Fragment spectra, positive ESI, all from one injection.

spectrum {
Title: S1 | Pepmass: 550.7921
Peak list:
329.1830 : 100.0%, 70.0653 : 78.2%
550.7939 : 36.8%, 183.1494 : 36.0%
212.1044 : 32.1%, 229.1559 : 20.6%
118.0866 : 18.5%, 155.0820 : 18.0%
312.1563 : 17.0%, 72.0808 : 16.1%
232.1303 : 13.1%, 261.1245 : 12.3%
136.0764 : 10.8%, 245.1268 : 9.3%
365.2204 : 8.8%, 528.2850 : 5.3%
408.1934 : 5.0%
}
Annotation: By mass alone: 118.0866 C5H12NO2+, 72.0808 C4H10N+, 70.0653 C4H8N+. Retention time: 6.6 min.

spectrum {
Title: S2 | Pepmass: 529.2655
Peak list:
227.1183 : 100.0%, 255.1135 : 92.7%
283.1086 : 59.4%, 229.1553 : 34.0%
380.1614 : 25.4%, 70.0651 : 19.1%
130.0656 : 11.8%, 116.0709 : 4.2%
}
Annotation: Best ion formula, uncertain: C27H37N4O7+. This ion alone may not settle the call. Estimated probability 0.73. Retention time: 7.2 min.
Assigned peaks: 255.1135 = C15H15N2O2+; 229.1553 = C11H21N2O3+; 227.1183 = C14H15N2O+; 130.0656 = C9H8N+; 116.0709 = C5H10NO2+; 70.0651 = C4H8N+

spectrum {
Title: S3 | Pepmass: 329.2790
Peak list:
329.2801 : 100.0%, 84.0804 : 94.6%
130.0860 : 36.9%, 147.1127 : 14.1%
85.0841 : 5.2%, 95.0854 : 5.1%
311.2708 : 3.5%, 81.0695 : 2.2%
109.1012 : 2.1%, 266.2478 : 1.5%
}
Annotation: [M+H]+ of C18H36N2O3; a weak lead is Lauroyl Lysine, CCCCCCCCCCCC(=O)NCCCCC(N)C(=O)O or something close to it. Likely class: Carboxylic acids and derivatives. Estimated probability 0.64. Retention time: 8.9 min.
Ranked candidates for C18H36N2O3 [M+H]+: Lauroyl Lysine, CCCCCCCCCCCC(=O)NCCCCC(N)C(=O)O, p=64%; Lys-C12:0, CCCCCCCCCCCC(=O)NC(CCCCN)C(=O)O, p=10%; none of these, p=26%
Assigned peaks: 329.2801 = precursor; 147.1127 = C6H15N2O2+; 130.0860 = C6H12NO2+; 95.0854 = C7H11+; 84.0804 = C5H10N+

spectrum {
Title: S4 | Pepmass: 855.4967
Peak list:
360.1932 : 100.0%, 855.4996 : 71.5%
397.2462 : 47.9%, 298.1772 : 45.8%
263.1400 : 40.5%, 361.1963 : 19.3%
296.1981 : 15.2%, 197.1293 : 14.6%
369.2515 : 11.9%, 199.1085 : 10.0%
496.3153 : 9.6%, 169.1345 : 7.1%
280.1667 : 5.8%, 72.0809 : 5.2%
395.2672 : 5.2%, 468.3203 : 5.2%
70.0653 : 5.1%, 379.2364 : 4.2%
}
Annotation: [M+H]+ of C43H66N8O10; a weak lead is CC(C)C(NC(=O)C(NC(=O)C1CCCN1C(=O)C(N)C(C)O)C(C)C)C(=O)NC(C(=O)N1CCCC1C(=O)N1CCCC1C(=O)NC(Cc1ccccc1)C(=O)O)C(C)C or something close to it. Likely class: Polypeptides. Estimated probability 0.63. Retention time: 6.2 min.
Ranked candidates for C43H66N8O10 [M+H]+: CC(C)C(NC(=O)C(NC(=O)C1CCCN1C(=O)C(N)C(C)O)C(C)C)C(=O)NC(C(=O)N1CCCC1C(=O)N1CCCC1C(=O)NC(Cc1ccccc1)C(=O)O)C(C)C, p=63%; none of these, p=37%
Assigned peaks: 855.4996 = precursor; 397.2462 = C20H29N8O+; 395.2672 = C21H31N8+; 369.2515 = C19H29N8+; 360.1932 = C20H22N7+; 298.1772 = C15H20N7+; 296.1981 = C17H28O4+•; 72.0809 = C4H10N+; 70.0653 = C4H8N+

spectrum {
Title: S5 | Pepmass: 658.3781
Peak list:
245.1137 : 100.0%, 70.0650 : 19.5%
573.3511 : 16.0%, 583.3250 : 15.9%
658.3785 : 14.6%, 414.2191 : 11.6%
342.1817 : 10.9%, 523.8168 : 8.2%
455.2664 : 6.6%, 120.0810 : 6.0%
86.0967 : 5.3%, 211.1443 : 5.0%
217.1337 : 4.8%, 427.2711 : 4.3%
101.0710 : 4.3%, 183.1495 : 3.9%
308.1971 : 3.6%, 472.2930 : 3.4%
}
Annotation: By mass alone: 120.0810 C8H10N+, 86.0967 C5H12N+, 70.0650 C4H8N+. Retention time: 7.6 min.

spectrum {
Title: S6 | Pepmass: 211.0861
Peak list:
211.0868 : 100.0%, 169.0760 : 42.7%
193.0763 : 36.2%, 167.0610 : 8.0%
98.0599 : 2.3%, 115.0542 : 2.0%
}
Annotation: Likely 1-acetyl beta carboline, CC(=O)c1nccc2c1[nH]c1ccccc12 (C13H10N2O, [M+H]+). Estimated probability 0.74. Retention time: 7.7 min.
Ranked candidates for C13H10N2O [M+H]+: 1-acetyl beta carboline, CC(=O)c1nccc2c1[nH]c1ccccc12, p=74%; 1-(3H-benzo[e]benzimidazol-2-yl)ethanone, CC(=O)c1nc2c(ccc3ccccc32)[nH]1, p=5%; none of these, p=21%
Assigned peaks: 211.0868 = precursor; 193.0763 = C13H9N2+ loss of H2O; 169.0760 = C11H9N2+ loss of C2H2O; 167.0610 = C11H7N2+ loss of C2H4O; 115.0542 = C9H7+ loss of C4H4N2O

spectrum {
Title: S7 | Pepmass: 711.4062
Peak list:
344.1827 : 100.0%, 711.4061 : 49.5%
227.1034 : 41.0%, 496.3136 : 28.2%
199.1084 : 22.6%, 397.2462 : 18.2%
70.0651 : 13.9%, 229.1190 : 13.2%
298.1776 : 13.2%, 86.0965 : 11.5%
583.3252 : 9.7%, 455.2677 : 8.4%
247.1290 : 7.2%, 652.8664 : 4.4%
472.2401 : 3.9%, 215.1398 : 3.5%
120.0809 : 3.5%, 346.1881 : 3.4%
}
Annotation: By mass alone: 86.0965 C5H12N+, 70.0651 C4H8N+. Retention time: 7.2 min.

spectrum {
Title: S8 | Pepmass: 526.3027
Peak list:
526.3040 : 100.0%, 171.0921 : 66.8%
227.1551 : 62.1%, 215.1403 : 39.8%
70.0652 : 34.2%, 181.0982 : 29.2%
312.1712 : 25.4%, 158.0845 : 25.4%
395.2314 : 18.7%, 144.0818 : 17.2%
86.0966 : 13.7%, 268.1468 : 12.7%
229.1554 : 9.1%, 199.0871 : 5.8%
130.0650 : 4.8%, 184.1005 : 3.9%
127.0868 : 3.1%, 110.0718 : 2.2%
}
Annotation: By mass alone: 130.0650 C9H8N+, 86.0966 C5H12N+, 70.0652 C4H8N+. Retention time: 6.5 min.

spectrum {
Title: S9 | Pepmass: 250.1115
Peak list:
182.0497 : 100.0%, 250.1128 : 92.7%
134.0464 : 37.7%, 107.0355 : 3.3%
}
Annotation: Likely formula C11H15N5S ([M+H]+, ion C11H16N5S+). Likely class: Imidazopyrimidines. Estimated probability 0.90. Retention time: 7.2 min.
Ranked candidates for C11H15N5S [M+H]+: N-(3-methylbut-2-enyl)-2-methylsulfanyl-7H-purin-6-amine, CSc1nc(NCC=C(C)C)c2[nH]cnc2n1, p=35%; N-(3-methylbut-1-enyl)-2-methylsulfanyl-7H-purin-6-amine, CSc1nc(NC=CC(C)C)c2[nH]cnc2n1, p=8%; 3-methyl-N-(2-methylsulfanyl-7H-purin-6-yl)butan-1-imine, CSc1nc(N=CCC(C)C)c2[nH]cnc2n1, p=7%; N-(3-methylbut-2-enyl)-8-methylsulfanyl-7H-purin-6-amine, CSc1nc2ncnc(NCC=C(C)C)c2[nH]1, p=4%; none of these, p=46%
Assigned peaks: 250.1128 = precursor; 182.0497 = C6H8N5S+ loss of C5H8; 134.0464 = C5H4N5+

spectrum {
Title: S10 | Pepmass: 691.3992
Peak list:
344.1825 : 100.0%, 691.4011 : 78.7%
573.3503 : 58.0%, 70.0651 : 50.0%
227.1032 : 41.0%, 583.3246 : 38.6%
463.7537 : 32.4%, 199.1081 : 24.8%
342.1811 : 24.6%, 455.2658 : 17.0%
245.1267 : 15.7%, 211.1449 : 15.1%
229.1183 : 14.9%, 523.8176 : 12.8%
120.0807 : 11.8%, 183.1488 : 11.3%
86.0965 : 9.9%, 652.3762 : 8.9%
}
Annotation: By mass alone: 120.0807 C8H10N+, 86.0965 C5H12N+, 70.0651 C4H8N+. Retention time: 7.8 min.

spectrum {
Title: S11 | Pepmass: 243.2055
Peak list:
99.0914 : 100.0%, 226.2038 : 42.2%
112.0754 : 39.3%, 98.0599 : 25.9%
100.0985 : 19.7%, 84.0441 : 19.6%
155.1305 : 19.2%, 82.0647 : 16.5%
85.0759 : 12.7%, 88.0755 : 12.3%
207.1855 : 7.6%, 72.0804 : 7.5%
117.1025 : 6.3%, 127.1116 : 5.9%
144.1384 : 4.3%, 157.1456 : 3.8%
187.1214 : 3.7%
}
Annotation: Best ion formula, uncertain: C13H27N2O2+. This ion alone may not settle the call. Estimated probability 0.87. Retention time: 8.9 min.
Assigned peaks: 207.1855 = C13H23N2+ loss of 2 H2O; 144.1384 = C8H18NO+ loss of C5H9NO; 127.1116 = C8H15O+; 117.1025 = C5H13N2O+; 112.0754 = C6H10NO+; 99.0914 = C5H11N2+; 98.0599 = C5H8NO+; 88.0755 = C4H10NO+; 85.0759 = C4H9N2+; 84.0441 = C4H6NO+; 82.0647 = C5H8N+; 72.0804 = C4H10N+

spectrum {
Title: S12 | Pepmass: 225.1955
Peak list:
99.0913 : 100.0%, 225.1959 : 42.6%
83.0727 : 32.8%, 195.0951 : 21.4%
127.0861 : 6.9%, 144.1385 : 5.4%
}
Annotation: Likely formula C13H24N2O ([M+H]+, ion C13H25N2O+). Estimated probability 0.71. Retention time: 8.8 min.
Ranked candidates for C13H24N2O [M+H]+: N-(cyclopentylideneamino)octanamide, CCCCCCCC(=O)NN=C1CCCC1, p=10%; CCCC(CCC)C(=O)NN=C1CCCC1 (in silico), p=3%; none of these, p=87%
Assigned peaks: 225.1959 = precursor; 144.1385 = C8H18NO+ loss of C5H7N; 127.0861 = C6H11N2O+ loss of C7H14; 99.0913 = C5H11N2+

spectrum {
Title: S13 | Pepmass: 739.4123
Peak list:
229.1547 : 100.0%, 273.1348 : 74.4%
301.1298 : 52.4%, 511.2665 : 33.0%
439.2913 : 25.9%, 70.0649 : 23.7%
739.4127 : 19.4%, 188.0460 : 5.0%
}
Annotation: Likely formula C37H54N8O8 ([M+H]+, ion C37H55N8O8+). Likely class: Carboxylic acids and derivatives. Estimated probability 0.82. Retention time: 8.7 min.
Assigned peaks: 739.4127 = precursor; 511.2665 = C26H35N6O5+; 301.1298 = C15H17N4O3+; 273.1348 = C14H17N4O2+; 229.1547 = C11H21N2O3+; 188.0460 = C9H6N3O2+; 70.0649 = C4H8N+

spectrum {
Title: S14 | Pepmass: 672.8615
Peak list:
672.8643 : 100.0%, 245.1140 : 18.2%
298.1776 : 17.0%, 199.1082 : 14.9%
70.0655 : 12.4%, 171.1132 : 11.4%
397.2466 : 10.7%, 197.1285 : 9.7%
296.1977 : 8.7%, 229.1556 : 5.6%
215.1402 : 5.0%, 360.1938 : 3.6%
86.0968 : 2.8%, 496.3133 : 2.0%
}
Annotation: By mass alone: 171.1132 C8H15N2O2+, 86.0968 C5H12N+, 70.0655 C4H8N+. Retention time: 6.9 min.

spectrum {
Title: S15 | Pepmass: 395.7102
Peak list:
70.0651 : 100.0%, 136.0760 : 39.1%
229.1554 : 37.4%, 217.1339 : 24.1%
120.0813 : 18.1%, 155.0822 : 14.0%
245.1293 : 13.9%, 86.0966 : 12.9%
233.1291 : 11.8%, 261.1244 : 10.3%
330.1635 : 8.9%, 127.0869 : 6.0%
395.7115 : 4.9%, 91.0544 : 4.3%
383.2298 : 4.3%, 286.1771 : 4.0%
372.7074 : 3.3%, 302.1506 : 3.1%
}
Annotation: By mass alone: 136.0760 C8H10NO+, 127.0869 C6H11N2O+, 86.0966 C5H12N+, 70.0651 C4H8N+. Retention time: 6.2 min.

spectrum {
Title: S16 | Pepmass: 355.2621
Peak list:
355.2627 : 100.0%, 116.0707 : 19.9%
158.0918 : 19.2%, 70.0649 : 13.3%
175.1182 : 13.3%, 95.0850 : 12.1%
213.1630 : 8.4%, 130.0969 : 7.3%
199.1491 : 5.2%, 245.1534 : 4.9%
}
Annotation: By mass alone: 130.0969 C5H12N3O+, 116.0707 C5H10NO2+, 95.0850 C7H11+, 70.0649 C4H8N+. Retention time: 9.0 min.

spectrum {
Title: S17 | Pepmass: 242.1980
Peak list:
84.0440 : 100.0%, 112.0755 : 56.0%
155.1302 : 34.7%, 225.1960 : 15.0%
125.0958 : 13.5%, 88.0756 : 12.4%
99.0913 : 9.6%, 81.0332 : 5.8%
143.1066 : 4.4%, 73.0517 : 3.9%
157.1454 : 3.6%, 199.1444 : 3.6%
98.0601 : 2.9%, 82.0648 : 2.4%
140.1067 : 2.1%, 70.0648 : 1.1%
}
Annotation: By mass alone: 99.0913 C5H11N2+. Retention time: 9.1 min.

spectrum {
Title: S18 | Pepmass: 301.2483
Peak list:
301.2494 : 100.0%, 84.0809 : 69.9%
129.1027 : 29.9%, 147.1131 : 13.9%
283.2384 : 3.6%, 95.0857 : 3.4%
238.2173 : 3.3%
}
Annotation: Tentatively Lys-C10:0, CCCCCCCCCC(=O)NC(CCCCN)C(=O)O (C16H32N2O3, [M+H]+). Likely class: Carboxylic acids and derivatives. Estimated probability 0.64. Retention time: 7.2 min.
Ranked candidates for C16H32N2O3 [M+H]+: Lys-C10:0, CCCCCCCCCC(=O)NC(CCCCN)C(=O)O, p=64%; none of these, p=36%
Assigned peaks: 301.2494 = precursor; 283.2384 = C16H31N2O2+ loss of H2O; 147.1131 = C6H15N2O2+; 129.1027 = C6H13N2O+; 95.0857 = C7H11+; 84.0809 = C5H10N+

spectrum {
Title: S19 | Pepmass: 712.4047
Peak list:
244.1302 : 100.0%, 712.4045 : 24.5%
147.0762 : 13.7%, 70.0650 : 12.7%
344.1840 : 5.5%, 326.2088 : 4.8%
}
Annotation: By mass alone: 147.0762 C5H11N2O3+, 70.0650 C4H8N+. Retention time: 7.4 min.

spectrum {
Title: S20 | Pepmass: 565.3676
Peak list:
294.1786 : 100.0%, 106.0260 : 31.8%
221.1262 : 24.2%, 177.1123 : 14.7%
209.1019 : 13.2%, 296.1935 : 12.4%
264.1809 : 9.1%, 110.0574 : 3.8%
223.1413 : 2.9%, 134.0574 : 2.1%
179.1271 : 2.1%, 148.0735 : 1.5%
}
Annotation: Best ion formula, uncertain: C26H50N6NaO6+. Estimated probability 0.66. Retention time: 9.1 min.
Assigned peaks: 294.1786 = C13H25N3NaO3+; 221.1262 = C10H18N2NaO2+; 209.1019 = C8H17O6+; 106.0260 = C4H5NNaO+

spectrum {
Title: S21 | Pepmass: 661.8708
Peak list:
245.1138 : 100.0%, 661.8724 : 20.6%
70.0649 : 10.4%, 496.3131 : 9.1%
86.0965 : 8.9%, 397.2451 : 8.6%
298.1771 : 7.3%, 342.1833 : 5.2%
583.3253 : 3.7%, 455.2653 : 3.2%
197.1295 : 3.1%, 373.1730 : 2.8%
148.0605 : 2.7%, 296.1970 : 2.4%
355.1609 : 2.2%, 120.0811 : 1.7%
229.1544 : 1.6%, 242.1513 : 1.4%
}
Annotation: By mass alone: 86.0965 C5H12N+, 70.0649 C4H8N+. Retention time: 6.8 min.

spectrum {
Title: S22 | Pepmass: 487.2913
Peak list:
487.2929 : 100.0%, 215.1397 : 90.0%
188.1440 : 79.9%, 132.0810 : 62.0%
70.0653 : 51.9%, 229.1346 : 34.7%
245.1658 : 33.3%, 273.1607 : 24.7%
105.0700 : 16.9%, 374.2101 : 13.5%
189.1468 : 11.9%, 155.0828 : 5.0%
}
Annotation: By mass alone: 132.0810 C9H10N+, 105.0700 C8H9+, 70.0653 C4H8N+. Retention time: 6.5 min.

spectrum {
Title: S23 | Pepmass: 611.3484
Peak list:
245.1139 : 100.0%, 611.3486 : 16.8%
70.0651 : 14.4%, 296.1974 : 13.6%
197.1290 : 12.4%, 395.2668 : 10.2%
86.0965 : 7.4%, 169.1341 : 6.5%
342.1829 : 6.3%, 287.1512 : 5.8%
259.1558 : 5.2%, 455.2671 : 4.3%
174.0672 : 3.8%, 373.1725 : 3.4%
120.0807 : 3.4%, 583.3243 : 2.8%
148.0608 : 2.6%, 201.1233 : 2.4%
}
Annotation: By mass alone: 86.0965 C5H12N+, 70.0651 C4H8N+. Retention time: 6.9 min.

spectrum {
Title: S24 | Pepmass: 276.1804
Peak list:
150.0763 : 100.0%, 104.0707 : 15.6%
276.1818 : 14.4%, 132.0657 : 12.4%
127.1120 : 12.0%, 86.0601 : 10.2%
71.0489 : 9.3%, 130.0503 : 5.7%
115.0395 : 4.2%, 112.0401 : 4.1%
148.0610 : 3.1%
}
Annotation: Best ion formula, uncertain: C13H26NO5+. Estimated probability 0.82. Retention time: 7.1 min.
Assigned peaks: 276.1818 = precursor; 150.0763 = C5H12NO4+; 132.0657 = C5H10NO3+; 130.0503 = C5H8NO3+; 127.1120 = C8H15O+; 115.0395 = C5H7O3+; 112.0401 = C5H6NO2+; 104.0707 = C4H10NO2+; 86.0601 = C4H8NO+; 71.0489 = C4H7O+

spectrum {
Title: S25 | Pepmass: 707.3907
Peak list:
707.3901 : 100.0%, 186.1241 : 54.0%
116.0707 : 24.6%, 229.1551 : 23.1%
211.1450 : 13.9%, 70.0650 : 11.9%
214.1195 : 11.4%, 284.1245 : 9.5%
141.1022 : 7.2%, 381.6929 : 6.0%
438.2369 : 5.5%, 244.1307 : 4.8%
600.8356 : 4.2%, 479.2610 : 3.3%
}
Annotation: By mass alone: 141.1022 C7H13N2O+, 116.0707 C5H10NO2+, 70.0650 C4H8N+. Retention time: 6.7 min.

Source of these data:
Source: Burkholderia cenocepacia
Mass spectrometer: impact II
Preparation in this study: Cultures extracted by ethyl acetate liquid-liquid or C18 SPE; dried extracts in 80% MeOH; Kinetex C18 UHPLC, water/MeCN with formic acid, Bruker Impact II Qq-TOF, positive ESI, data-dependent MS/MS.
Time: 24 h
Dose: 30 uM
Strain: K56-2
Medium: LB
Extract: C18 solid-phase extraction
Project: Burkholderia trimethoprim SCFM2vsLB
